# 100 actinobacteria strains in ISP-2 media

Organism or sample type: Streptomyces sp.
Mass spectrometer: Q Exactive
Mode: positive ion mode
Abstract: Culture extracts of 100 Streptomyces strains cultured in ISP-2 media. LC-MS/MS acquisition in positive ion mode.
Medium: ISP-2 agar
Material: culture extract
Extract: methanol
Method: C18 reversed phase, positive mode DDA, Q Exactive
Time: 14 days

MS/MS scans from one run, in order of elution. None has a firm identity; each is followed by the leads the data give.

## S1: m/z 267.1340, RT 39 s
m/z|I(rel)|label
121.0648|1.00|C8H9O+
250.1073|0.43|C13H16NO4+ (loss of NH3)
138.0913|0.35|C8H12NO+
130.0499|0.19|C5H8NO3+
267.1337|0.17|C13H19N2O4+ (precursor)
221.1285|0.13|C12H17N2O2+ (loss of CH2O2)
251.1109|0.04|
122.0681|0.04|
123.0804|0.03|
Identity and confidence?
Likely gamma-glutamyltyramine, NC(CCC(=O)NCCc1ccc(O)cc1)C(=O)O (C13H18N2O4, [M+H]+).
Structure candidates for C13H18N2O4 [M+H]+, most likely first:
  gamma-glutamyltyramine, NC(CCC(=O)NCCc1ccc(O)cc1)C(=O)O, p=71%
  NC(=O)CCC(NCCc1ccc(O)cc1)C(=O)O, p=3%
  other, p=26%

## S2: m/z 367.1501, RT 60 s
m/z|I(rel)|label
229.0971|1.00|C13H13N2O2+
332.1128|0.52|C17H18NO6+ (loss of H2O + NH3)
188.0705|0.40|C11H10NO2+
349.1393|0.29|C17H21N2O6+ (loss of H2O)
276.1229|0.23|C15H18NO4+ (loss of C2H5NO3)
331.1287|0.23|C17H19N2O5+ (loss of 2 H2O)
258.1123|0.23|C15H16NO3+
202.0861|0.14|C12H12NO2+
156.0808|0.12|C11H10N+
144.0808|0.11|C10H10N+
218.0658|0.10|C8H12NO6+
271.1075|0.09|C15H15N2O3+ (loss of C2H8O4)
230.1004|0.08|
303.1338|0.08|C16H19N2O4+ (loss of CH2O2 + H2O)
130.0651|0.07|C9H8N+
254.0810|0.07|C15H12NO3+
314.1021|0.06|C17H16NO5+ (loss of 2 H2O + NH3)
333.1163|0.06|
What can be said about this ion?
Likely 1-beta-D-Glucopyranosyl-L-tryptophan, NC(Cc1cn(C2OC(CO)C(O)C(O)C2O)c2ccccc12)C(=O)O or a close isomer (C17H22N2O7, [M+H]+).
Structure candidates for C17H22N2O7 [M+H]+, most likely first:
  Tryptophan 2-C-mannoside, NC(Cc1c(C2OC(CO)C(O)C(O)C2O)[nH]c2ccccc12)C(=O)O, p=30%
  1-beta-D-Glucopyranosyl-L-tryptophan, NC(Cc1cn(C2OC(CO)C(O)C(O)C2O)c2ccccc12)C(=O)O, p=22%
  O=C(O)C1Cc2c([nH]c3ccccc23)C(C(O)C(O)C(O)C(O)CO)N1, p=3%
  other, p=45%

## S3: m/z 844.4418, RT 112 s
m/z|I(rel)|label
602.3140|1.00|
844.4402|0.89|C36H62N9O14+ (precursor)
376.2189|0.31|
227.1026|0.27|C10H15N2O4+
456.2082|0.24|
328.1500|0.23|
603.3171|0.19|
584.3038|0.15|
310.1395|0.12|
438.1983|0.11|
258.1445|0.11|C11H20N3O4+
275.1707|0.10|C11H23N4O4+
230.1135|0.08|C9H16N3O4+
345.1770|0.07|
129.1021|0.06|C6H13N2O+
257.1607|0.05|C11H21N4O3+
715.3992|0.05|C31H55N8O11+
474.2191|0.05|
Identity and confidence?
Ion formula probably C36H62N9O14+.

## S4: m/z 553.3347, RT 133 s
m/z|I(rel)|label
244.1291|1.00|C10H18N3O4+
211.1441|0.13|C11H19N2O2+
147.0764|0.11|C5H11N2O3+
553.3341|0.08|C26H45N6O7+ (precursor)
245.1328|0.06|
183.1491|0.06|C10H19N2O+
343.1975|0.04|C15H27N4O5+
310.2124|0.04|
227.1025|0.04|
What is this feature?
[M+H]+ of C26H44N6O7; a weak lead is CC(C)CC(N)C(=O)N1CCCC1C(=O)NC(C(=O)N1CCCC1C(=O)NC(CCC(N)=O)C(=O)O)C(C)C or something close to it.
Structure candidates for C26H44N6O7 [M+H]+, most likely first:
  CC(C)CC(N)C(=O)N1CCCC1C(=O)NC(C(=O)N1CCCC1C(=O)NC(CCC(N)=O)C(=O)O)C(C)C, p=54%
  CCC(C)C(N)C(=O)N1CCCC1C(=O)NC(C(=O)N1CCCC1C(=O)NC(CCC(N)=O)C(=O)O)C(C)C (in silico), p=7%
  other, p=39%

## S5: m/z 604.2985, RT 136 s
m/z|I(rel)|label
489.2344|1.00|C24H33N4O7+
326.1709|0.86|C15H24N3O5+
261.1233|0.74|C14H17N2O3+
227.1026|0.61|C10H15N2O4+
233.1284|0.46|C13H17N2O2+
360.1917|0.42|C19H26N3O4+
197.1284|0.37|C10H17N2O2+
169.1335|0.32|C9H17N2O+
461.2394|0.27|C23H33N4O6+
604.2981|0.27|C29H42N5O9+ (precursor)
116.0706|0.26|C5H10NO2+
136.0757|0.24|C8H10NO+
342.1812|0.22|C19H24N3O3+
441.2343|0.21|C20H33N4O7+
490.2376|0.18|
229.1181|0.14|C10H17N2O4+
245.1132|0.12|C10H17N2O5+
327.1745|0.09|
What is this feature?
Likely beta-casochemotide-1, CC(C)C(NC(=O)C1CCCN1C(=O)C(N)Cc1ccc(O)cc1)C(=O)NC(CCC(=O)O)C(=O)N1CCCC1C(=O)O or a close isomer (C29H41N5O9, [M+H]+).
Structure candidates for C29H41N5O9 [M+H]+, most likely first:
  beta-casochemotide-1, CC(C)C(NC(=O)C1CCCN1C(=O)C(N)Cc1ccc(O)cc1)C(=O)NC(CCC(=O)O)C(=O)N1CCCC1C(=O)O, p=74%
  other, p=26%

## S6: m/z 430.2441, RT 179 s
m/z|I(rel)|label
216.1230|1.00|C10H18NO4+
430.2433|0.28|C21H36NO8+ (precursor)
123.1167|0.15|C9H15+
217.1264|0.08|
159.0652|0.06|C7H11O4+
176.0916|0.05|C7H14NO4+
242.1385|0.03|
What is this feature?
Likely COC(=O)CCC(=O)OCCN1C(C)(C)CC(OC(=O)CCC(=O)OC)CC1(C)C (C21H35NO8, [M+H]+).
Structure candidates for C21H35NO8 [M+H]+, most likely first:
  COC(=O)CCC(=O)OCCN1C(C)(C)CC(OC(=O)CCC(=O)OC)CC1(C)C, p=77%
  other, p=23%

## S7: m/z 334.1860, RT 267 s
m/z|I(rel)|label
113.0596|1.00|C6H9O2+
131.0703|0.69|C6H11O3+
101.0597|0.67|C5H9O2+
115.0753|0.52|C6H11O2+
109.0648|0.46|C7H9O+
123.0804|0.43|
169.0858|0.40|C9H13O3+
111.0805|0.40|C7H11O+
149.0598|0.32|C9H9O2+
137.0961|0.22|C9H13O+
155.1066|0.19|C9H15O2+
111.0440|0.18|C6H7O2+
141.0910|0.18|C8H13O2+
293.1362|0.17|
171.1013|0.14|C9H15O3+
125.0596|0.13|C7H9O2+
139.0752|0.10|C8H11O2+
121.1010|0.09|C9H13+
Identity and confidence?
C15H28NO7+; most likely C15H24O7 as [M+NH4]+. No structure assigned.

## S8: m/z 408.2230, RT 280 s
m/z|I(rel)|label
113.0597|1.00|C6H9O2+
101.0597|0.93|C5H9O2+
115.0754|0.76|C6H11O2+
131.0704|0.65|C6H11O3+
123.0803|0.53|
109.0648|0.50|C7H9O+
111.0440|0.37|C6H7O2+
169.0858|0.29|C9H13O3+
111.0803|0.28|C7H11O+
171.1013|0.21|C9H15O3+
137.0961|0.19|C9H13O+
109.1011|0.19|C8H13+
145.0494|0.16|C6H9O4+
121.1011|0.16|C9H13+
125.0596|0.15|C7H9O2+
155.1064|0.13|C9H15O2+
139.0751|0.12|C8H11O2+
141.0909|0.10|C8H13O2+
Annotation?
C18H34NO9+; most likely C18H30O9 as [M+NH4]+. No structure assigned.

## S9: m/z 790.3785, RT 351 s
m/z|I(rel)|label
105.0699|1.00|C8H9+
121.0648|0.30|C8H9O+
387.1801|0.14|C22H27O6+
267.1226|0.10|C14H19O5+
147.0652|0.08|C6H11O4+
106.0732|0.04|
129.0545|0.04|
Best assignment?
C44H56NO12+; most likely C22H26O6 as [2M+NH4]+. No structure assigned. Another ion of the same compound would help confirm this.

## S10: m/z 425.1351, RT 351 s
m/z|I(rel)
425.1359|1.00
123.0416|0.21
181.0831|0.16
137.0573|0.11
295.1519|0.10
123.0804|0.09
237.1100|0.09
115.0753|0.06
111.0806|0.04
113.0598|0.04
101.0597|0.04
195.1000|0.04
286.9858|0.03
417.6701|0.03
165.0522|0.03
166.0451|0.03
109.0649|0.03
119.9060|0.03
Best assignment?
Fragments with one fitting formula: 113.0598 C6H9O2+, 111.0806 C7H11O+, 109.0649 C7H9O+.

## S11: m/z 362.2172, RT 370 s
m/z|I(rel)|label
113.0596|1.00|C6H9O2+
123.0803|0.83|
101.0596|0.75|C5H9O2+
111.0804|0.70|C7H11O+
115.0753|0.42|C6H11O2+
131.0702|0.28|C6H11O3+
141.0909|0.26|C8H13O2+
157.0857|0.21|C8H13O3+
137.0960|0.20|C9H13O+
109.0647|0.17|C7H9O+
169.0858|0.16|C9H13O3+
109.1011|0.16|C8H13+
321.1663|0.15|
125.0596|0.15|C7H9O2+
121.1009|0.14|C9H13+
139.0753|0.13|C8H11O2+
321.1309|0.13|
151.1117|0.11|C10H15O+
Annotation?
C17H32NO7+; most likely C17H28O7 as [M+NH4]+. No structure assigned.

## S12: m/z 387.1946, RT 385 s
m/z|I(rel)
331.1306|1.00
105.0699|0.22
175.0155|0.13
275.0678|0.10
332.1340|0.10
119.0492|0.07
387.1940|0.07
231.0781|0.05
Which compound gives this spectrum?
Mass differences fit C4H8 to 331.1306. Fragments with one fitting formula: 105.0699 C8H9+.

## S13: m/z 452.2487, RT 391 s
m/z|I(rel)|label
113.0596|1.00|C6H9O2+
123.0804|0.56|
111.0804|0.54|C7H11O+
115.0753|0.50|C6H11O2+
141.0910|0.49|C8H13O2+
101.0598|0.46|C5H9O2+
131.0701|0.38|C6H11O3+
137.0962|0.28|C9H13O+
109.0646|0.23|C7H9O+
142.0989|0.20|
109.1012|0.17|C8H13+
125.0597|0.17|C7H9O2+
107.0854|0.15|C8H11+
452.2477|0.15|C20H38NO10+ (precursor)
139.0753|0.14|C8H11O2+
169.0855|0.12|C9H13O3+
121.1012|0.11|C9H13+
157.0861|0.10|C8H13O3+
Annotation?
Ion formula probably C20H38NO10+.

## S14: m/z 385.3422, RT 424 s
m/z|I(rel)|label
385.3424|1.00|C22H45N2O3+ (precursor)
322.3104|0.73|C21H40NO+ (loss of CH5NO2)
130.0862|0.29|C6H12NO2+
147.1127|0.29|C6H15N2O2+
129.1021|0.17|C6H13N2O+
123.0416|0.13|
255.1201|0.12|
323.3138|0.10|
123.0804|0.10|
137.0570|0.09|
113.0596|0.08|C6H9O2+
109.1011|0.08|C8H13+
181.0834|0.06|
105.0700|0.05|C8H9+
183.0628|0.05|
137.0960|0.05|C9H13O+
111.0804|0.05|C7H11O+
109.0648|0.05|C7H9O+
What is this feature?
C22H45N2O3+; most likely C22H44N2O3 as [M+H]+. No structure assigned. Likely class: Carboxylic acids and derivatives.
Structure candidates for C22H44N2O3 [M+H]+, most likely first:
  2-amino-6-(hexadecanoylamino)hexanoic acid, CCCCCCCCCCCCCCCC(=O)NCCCCC(N)C(=O)O, p=9%
  Lys-C16:0, CCCCCCCCCCCCCCCC(=O)NC(CCCCN)C(=O)O, p=4%
  other, p=87%

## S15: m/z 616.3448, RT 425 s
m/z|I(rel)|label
313.2736|1.00|C19H37O3+
514.2926|0.32|C26H45NO7P+
532.3030|0.20|C26H47NO8P+ (loss of CH8O4)
188.0916|0.17|C8H14NO4+
220.0370|0.15|C7H11NO5P+
152.0706|0.13|C8H10NO2+
314.2771|0.11|
140.0705|0.09|C7H10NO2+
122.0600|0.08|C7H8NO+
123.0805|0.04|
515.2963|0.04|
206.1017|0.04|C8H16NO5+
533.3065|0.04|
170.0813|0.04|
294.0728|0.04|
106.0652|0.04|
134.0600|0.03|
What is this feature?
C27H55NO12P+; most likely C27H54NO12P as [M+H]+. No structure assigned.
Structure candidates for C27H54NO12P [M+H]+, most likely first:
  CCCCCCCCCCCCCCCC(=O)OCC(O)COP(=O)(O)OCCNCC1(O)OCC(O)C(O)C1O, p=41%
  CCCCCCCCCCCCCCCC(=O)OC(CO)COP(=O)(O)OCCNCC1(O)OCC(O)C(O)C1O, p=13%
  other, p=46%

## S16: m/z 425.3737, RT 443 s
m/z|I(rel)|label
425.3737|1.00|C25H49N2O3+ (precursor)
362.3418|0.45|C24H44NO+ (loss of CH5NO2)
147.1127|0.28|C6H15N2O2+
130.0863|0.28|C6H12NO2+
129.1021|0.15|C6H13N2O+
123.0804|0.12|
123.0417|0.12|
363.3457|0.09|
113.0596|0.07|C6H9O2+
181.0837|0.06|
295.1517|0.06|
137.0571|0.06|
237.1096|0.05|
137.0960|0.05|C9H13O+
313.8873|0.04|
109.1011|0.04|C8H13+
121.1011|0.04|C9H13+
313.9070|0.04|
Annotation?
C25H49N2O3+; most likely C25H48N2O3 as [M+H]+. No structure assigned. Likely class: Carboxylic acids and derivatives.

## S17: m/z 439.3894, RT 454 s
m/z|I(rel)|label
439.3892|1.00|C26H51N2O3+ (precursor)
376.3571|0.40|C25H46NO+ (loss of CH5NO2)
147.1127|0.29|C6H15N2O2+
130.0862|0.23|C6H12NO2+
129.1021|0.12|C6H13N2O+
123.0804|0.08|
123.0414|0.07|
377.3601|0.06|
357.1464|0.06|
209.0784|0.05|
109.1011|0.04|C8H13+
313.9370|0.04|
101.0595|0.04|C5H9O2+
113.0596|0.03|C6H9O2+
313.8422|0.03|
313.8742|0.03|
313.9137|0.03|
313.8920|0.03|
What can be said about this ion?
C26H51N2O3+; most likely C26H50N2O3 as [M+H]+. No structure assigned.

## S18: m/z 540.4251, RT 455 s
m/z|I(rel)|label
340.3210|1.00|C21H42NO2+
540.4250|0.35|C31H58NO6+ (precursor)
123.1168|0.20|C9H15+
341.3244|0.13|
283.2630|0.12|C18H35O2+
366.3365|0.04|
300.2897|0.04|
Best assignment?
C31H58NO6+; most likely C31H57NO6 as [M+H]+. No structure assigned.
Structure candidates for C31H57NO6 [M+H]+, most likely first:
  CCCCCCCCCCCCCCCC(=O)OCCN1C(C)(C)CC(OC(=O)CCC(=O)O)CC1(C)C (in silico), p=23%
  other, p=77%

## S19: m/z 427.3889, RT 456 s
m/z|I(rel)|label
427.3892|1.00|C25H51N2O3+ (precursor)
364.3573|0.49|C24H46NO+ (loss of CH5NO2)
147.1127|0.29|C6H15N2O2+
324.3259|0.26|C21H42NO+
130.0862|0.23|C6H12NO2+
129.1021|0.15|C6H13N2O+
123.0416|0.12|
123.0803|0.11|
365.3603|0.07|
109.1012|0.07|C8H13+
223.0939|0.05|
113.0595|0.05|C6H9O2+
209.0782|0.05|
267.1198|0.05|
313.8565|0.05|
313.8398|0.04|
313.9202|0.04|
313.8757|0.04|
Identity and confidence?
C25H51N2O3+; most likely C25H50N2O3 as [M+H]+. No structure assigned.
Structure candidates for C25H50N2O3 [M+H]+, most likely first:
  2-amino-6-(nonadecanoylamino)hexanoic acid, CCCCCCCCCCCCCCCCCCC(=O)NCCCCC(N)C(=O)O (in silico), p=11%
  carboxymethyl-dimethyl-[3-(octadecanoylamino)propyl]azanium, CCCCCCCCCCCCCCCCCC(=O)NCCC[N+](C)(C)CC(=O)[O-], p=6%
  6-(hexadecanoylamino)-2-(propan-2-ylamino)hexanoic acid, CCCCCCCCCCCCCCCC(=O)NCCCCC(NC(C)C)C(=O)O, p=3%
  other, p=80%

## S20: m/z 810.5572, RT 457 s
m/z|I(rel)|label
133.0859|1.00|C6H13O3+
291.2318|0.49|C19H31O2+
247.2054|0.35|C17H27O+
177.1121|0.27|C8H17O4+
551.5042|0.24|C35H67O4+
131.0703|0.20|C6H11O3+
123.0804|0.14|
165.0908|0.11|C10H13O2+
147.0802|0.11|C10H11O+
121.0646|0.10|C8H9O+
175.0963|0.08|C8H15O4+
313.9139|0.08|
313.8721|0.08|
191.1065|0.08|C12H15O2+
313.8913|0.07|
313.8532|0.07|
113.0595|0.07|C6H9O2+
313.8383|0.07|
What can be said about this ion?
[M+NH4]+ of C41H76O14; a weak lead is CCCCCCCCCc1ccc(OCCOCCOCCOCCOCCOCCOCCOCCOCCOCCOCCOCCOCCO)cc1 or something close to it.
Structure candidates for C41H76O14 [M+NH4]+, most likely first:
  CCCCCCCCCc1ccc(OCCOCCOCCOCCOCCOCCOCCOCCOCCOCCOCCOCCOCCO)cc1, p=38%
  CCC(C)CCC(CC)c1ccc(OCCOCCOCCOCCOCCOCCOCCOCCOCCOCCOCCOCCOCCO)cc1, p=6%
  CCCCCCC(C)(C)c1ccc(OCCOCCOCCOCCOCCOCCOCCOCCOCCOCCOCCOCCOCCO)cc1, p=5%
  CCCCCC(C)(CC)c1ccc(OCCOCCOCCOCCOCCOCCOCCOCCOCCOCCOCCOCCOCCO)cc1, p=4%
  other, p=47%

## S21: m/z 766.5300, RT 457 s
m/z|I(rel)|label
133.0859|1.00|C6H13O3+
291.2318|0.59|C19H31O2+
247.2056|0.29|C17H27O+
177.1121|0.23|C8H17O4+
165.0909|0.14|C10H13O2+
131.0703|0.12|C6H11O3+
147.0805|0.12|C10H11O+
610.5482|0.10|
121.0650|0.09|C8H9O+
123.0804|0.09|
292.2352|0.08|
175.0963|0.07|C8H15O4+
273.2213|0.07|C19H29O+
289.2518|0.06|C20H33O+
193.1221|0.06|C12H17O2+
191.1063|0.06|C12H15O2+
149.0960|0.06|C10H13O+
130.0862|0.06|
What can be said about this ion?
[M+NH4]+ of C39H72O13; a weak lead is CCCCCCCCCc1ccc(OCCOCCOCCOCCOCCOCCOCCOCCOCCOCCOCCOCCO)cc1 or something close to it.
Structure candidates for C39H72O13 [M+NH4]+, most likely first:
  CCCCCCCCCc1ccc(OCCOCCOCCOCCOCCOCCOCCOCCOCCOCCOCCOCCO)cc1, p=36%
  CCC(C)CCC(CC)c1ccc(OCCOCCOCCOCCOCCOCCOCCOCCOCCOCCOCCOCCO)cc1, p=4%
  CCCCCCC(C)(C)c1ccc(OCCOCCOCCOCCOCCOCCOCCOCCOCCOCCOCCOCCO)cc1, p=3%
  other, p=57%

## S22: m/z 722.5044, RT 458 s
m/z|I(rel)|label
133.0859|1.00|C6H13O3+
291.2318|0.51|C19H31O2+
247.2056|0.30|C17H27O+
177.1121|0.22|C8H17O4+
165.0911|0.13|C10H13O2+
131.0702|0.12|C6H11O3+
121.0647|0.12|C8H9O+
147.0803|0.10|C10H11O+
175.0965|0.07|C8H15O4+
191.1066|0.07|C12H15O2+
123.0806|0.06|
193.1220|0.05|C12H17O2+
273.2213|0.05|C19H29O+
130.0862|0.05|
335.2570|0.05|C21H35O3+
292.2350|0.05|
167.1068|0.05|C10H15O2+
149.0961|0.04|C10H13O+
Which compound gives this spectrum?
[M+NH4]+ of C37H68O12; a weak lead is CCCCCCCCCc1ccc(OCCOCCOCCOCCOCCOCCOCCOCCOCCOCCOCCO)cc1 or something close to it.
Structure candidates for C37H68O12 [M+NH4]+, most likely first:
  CCCCCCCCCc1ccc(OCCOCCOCCOCCOCCOCCOCCOCCOCCOCCOCCO)cc1, p=39%
  CCCCCCC(C)(C)c1ccc(OCCOCCOCCOCCOCCOCCOCCOCCOCCOCCOCCO)cc1, p=5%
  CCC(C)CCC(CC)c1ccc(OCCOCCOCCOCCOCCOCCOCCOCCOCCOCCOCCO)cc1, p=5%
  CCCCCC(C)(CC)c1ccc(OCCOCCOCCOCCOCCOCCOCCOCCOCCOCCOCCO)cc1, p=4%
  other, p=47%

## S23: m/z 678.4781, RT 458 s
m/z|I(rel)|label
133.0859|1.00|C6H13O3+
291.2317|0.58|C19H31O2+
247.2056|0.30|C17H27O+
177.1121|0.23|C8H17O4+
165.0910|0.16|C10H13O2+
131.0703|0.14|C6H11O3+
121.0647|0.12|C8H9O+
147.0803|0.10|C10H11O+
123.0804|0.09|
209.1172|0.09|C12H17O3+
292.2353|0.07|
273.2210|0.07|C19H29O+
149.0960|0.06|C10H13O+
191.1064|0.06|C12H15O2+
175.0961|0.06|C8H15O4+
193.1222|0.06|C12H17O2+
117.0909|0.04|C6H13O2+
335.2577|0.04|C21H35O3+
Identity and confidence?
[M+NH4]+ of C35H64O11; a weak lead is CCCCCCCCCc1ccc(OCCOCCOCCOCCOCCOCCOCCOCCOCCOCCO)cc1 or something close to it.
Structure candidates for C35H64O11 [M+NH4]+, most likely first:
  CCCCCCCCCc1ccc(OCCOCCOCCOCCOCCOCCOCCOCCOCCOCCO)cc1, p=34%
  CC(C)CC(C)CC(C)c1ccc(OCCOCCOCCOCCOCCOCCOCCOCCOCCOCCO)cc1, p=6%
  CCC(C)CCC(CC)c1ccc(OCCOCCOCCOCCOCCOCCOCCOCCOCCOCCO)cc1, p=6%
  CCCCCCC(C)(C)c1ccc(OCCOCCOCCOCCOCCOCCOCCOCCOCCOCCO)cc1, p=4%
  CC(C)CCCCCCc1ccc(OCCOCCOCCOCCOCCOCCOCCOCCOCCOCCO)cc1, p=3%
  other, p=47%

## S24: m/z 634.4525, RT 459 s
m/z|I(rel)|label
133.0859|1.00|C6H13O3+
291.2318|0.59|C19H31O2+
247.2056|0.36|C17H27O+
165.0911|0.23|C10H13O2+
177.1120|0.23|C8H17O4+
121.0648|0.15|C8H9O+
131.0703|0.11|C6H11O3+
209.1172|0.10|C12H17O3+
147.0804|0.10|C10H11O+
273.2212|0.06|C19H29O+
335.2576|0.06|C21H35O3+
292.2350|0.06|
191.1064|0.06|C12H15O2+
123.0805|0.06|
149.0963|0.05|C10H13O+
175.0961|0.05|C8H15O4+
163.1116|0.04|C11H15O+
289.2521|0.04|
Annotation?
[M+NH4]+ of C33H60O10; best candidate, uncertain: Nonoxynol-9, CCCCCCCCCc1ccc(OCCOCCOCCOCCOCCOCCOCCOCCOCCO)cc1. Likely class: Phenol ethers.
Structure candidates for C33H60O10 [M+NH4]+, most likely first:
  Nonoxynol-9, CCCCCCCCCc1ccc(OCCOCCOCCOCCOCCOCCOCCOCCOCCO)cc1, p=65%
  CCC(C)CC(C)(CC)c1ccc(OCCOCCOCCOCCOCCOCCOCCOCCOCCO)cc1, p=6%
  CCC(C)CCC(CC)c1ccc(OCCOCCOCCOCCOCCOCCOCCOCCOCCO)cc1, p=5%
  CCCCCCC(C)(C)c1ccc(OCCOCCOCCOCCOCCOCCOCCOCCOCCO)cc1, p=4%
  other, p=20%

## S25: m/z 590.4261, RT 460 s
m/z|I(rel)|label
133.0859|1.00|
291.2317|0.60|C19H31O2+
247.2055|0.31|C17H27O+
177.1122|0.25|
165.0910|0.25|C10H13O2+
209.1172|0.16|C12H17O3+
121.0648|0.14|C8H9O+
123.0803|0.10|
147.0804|0.09|C10H11O+
191.1063|0.07|C12H15O2+
447.2585|0.07|C22H39O9+
273.2209|0.07|C19H29O+
131.0700|0.06|C6H11O3+
292.2351|0.06|
335.2580|0.06|
193.1221|0.05|C12H17O2+
163.1115|0.04|
115.0753|0.04|
What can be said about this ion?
[M+NH4]+ of C31H56O9; a weak lead is CCCCCCCCCc1ccc(OCCOCCOCCOCCOCCOCCOCCOCCO)cc1 or something close to it.
Structure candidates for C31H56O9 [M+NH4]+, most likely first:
  CCCCCCCCCc1ccc(OCCOCCOCCOCCOCCOCCOCCOCCO)cc1, p=32%
  CCCCCCC(C)(C)c1ccc(OCCOCCOCCOCCOCCOCCOCCOCCO)cc1, p=6%
  CCC(C)CCC(CC)c1ccc(OCCOCCOCCOCCOCCOCCOCCOCCO)cc1, p=4%
  CCCCC(CCCC)c1ccc(OCCOCCOCCOCCOCCOCCOCCOCCO)cc1, p=4%
  CCCCCC(C)(CC)c1ccc(OCCOCCOCCOCCOCCOCCOCCOCCO)cc1, p=3%
  other, p=51%
